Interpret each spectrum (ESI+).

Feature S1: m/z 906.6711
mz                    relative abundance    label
117.092               17                    C6H13O2+
127.149               9                     C9H19+
131.070               18                    C6H11O3+
133.086               96
134.089               11
169.194               9                     C12H25+
175.097               14                    C8H15O4+
177.112               100
211.241               15                    C15H31+
219.124               10                    C10H19O5+
221.139               23
255.269               10                    C17H35O+
265.166               13                    C12H25O6+
299.297               27                    C19H39O2+
300.296               10
309.191               16                    C14H29O7+
343.321               12                    C21H43O3+
679.416               9                     C30H63O16+
823.578               11
889.642               30                    C45H93O16+ (NH3 lost)
890.648               10
906.670               92                    C45H96NO16+ precursor
Annotation: [M+NH4]+ of C45H92O16; a weak lead is CCCCCCCCCCCCCCCOCCOCCOCCOCCOCCOCCOCCOCCOCCOCCOCCOCCOCCOCCOCCO or something close to it. Likely class: Organooxygen compounds. Confidence 0.50. tR 576 s.

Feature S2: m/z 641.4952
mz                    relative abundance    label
283.262               21                    C18H35O2+
284.268               7
638.546               7
639.515               5
641.496               100                   C35H70NaO8+ precursor
Annotation: Best ion formula, uncertain: C35H70NaO8+. This scan alone may not settle the call. Confidence 0.70. tR 736 s.
Structure candidates for C35H70O8 [M+Na]+, most likely first: CCCCCCCCCCCCCCCC(=O)OCCOCCOCCOCCOCCOCCOCCCCCCC, p=0.29; none of these, p=0.71

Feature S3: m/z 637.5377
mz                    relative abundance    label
283.264               10                    C18H35O2+
284.270               5
309.280               12                    C20H37O2+
310.284               5
637.537               100                   C37H74NaO6+ precursor
Annotation: Likely CCCCCCCCCCCCCCCC(=O)OCCOCCOCCOCCOCCCCCCCCCCCCC or a close isomer (C37H74O6, [M+Na]+). Confidence 0.70. tR 749 s.

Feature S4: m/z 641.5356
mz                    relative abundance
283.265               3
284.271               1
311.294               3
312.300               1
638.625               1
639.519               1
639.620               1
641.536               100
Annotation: Ranked ion formulas (unconfirmed): C38H73O7+ (score 0.22, explains 77%). tR 804 s.

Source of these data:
Source given for the study: Homo sapiens
MS platform: maXis
Material: child mattress dust
Health: no asthma
Study: Mattress Dust
